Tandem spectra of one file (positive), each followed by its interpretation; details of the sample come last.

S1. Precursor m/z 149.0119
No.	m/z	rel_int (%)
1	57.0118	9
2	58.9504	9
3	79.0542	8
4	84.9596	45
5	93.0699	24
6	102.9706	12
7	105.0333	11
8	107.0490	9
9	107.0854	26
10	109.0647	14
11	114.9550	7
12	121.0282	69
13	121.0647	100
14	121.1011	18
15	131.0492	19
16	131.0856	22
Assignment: Neutral losses: C2H6O to 102.9706. tR 733 s.

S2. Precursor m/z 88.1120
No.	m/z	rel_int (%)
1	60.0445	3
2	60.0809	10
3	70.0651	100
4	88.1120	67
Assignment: Ion C5H14N+, likely [M+H]+ of C5H13N; structure open. tR 733 s.

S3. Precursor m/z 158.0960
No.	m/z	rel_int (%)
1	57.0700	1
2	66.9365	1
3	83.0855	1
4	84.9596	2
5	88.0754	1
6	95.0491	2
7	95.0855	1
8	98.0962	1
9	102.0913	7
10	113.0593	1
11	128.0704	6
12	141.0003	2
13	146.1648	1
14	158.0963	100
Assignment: Ion formula probably C11H12N+. A better scan would help confirm this. tR 733 s.

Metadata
MS platform: Q Exactive HF
Study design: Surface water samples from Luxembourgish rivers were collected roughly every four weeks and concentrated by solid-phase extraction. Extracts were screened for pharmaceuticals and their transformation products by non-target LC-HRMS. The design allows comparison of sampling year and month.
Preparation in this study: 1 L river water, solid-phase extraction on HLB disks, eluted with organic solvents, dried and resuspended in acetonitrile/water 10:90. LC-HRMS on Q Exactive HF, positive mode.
Material: river surface water
Setting: river, Luxembourg monitoring
Extract: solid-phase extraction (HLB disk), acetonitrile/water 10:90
Method: LC-HRMS Q Exactive HF, positive mode
Title: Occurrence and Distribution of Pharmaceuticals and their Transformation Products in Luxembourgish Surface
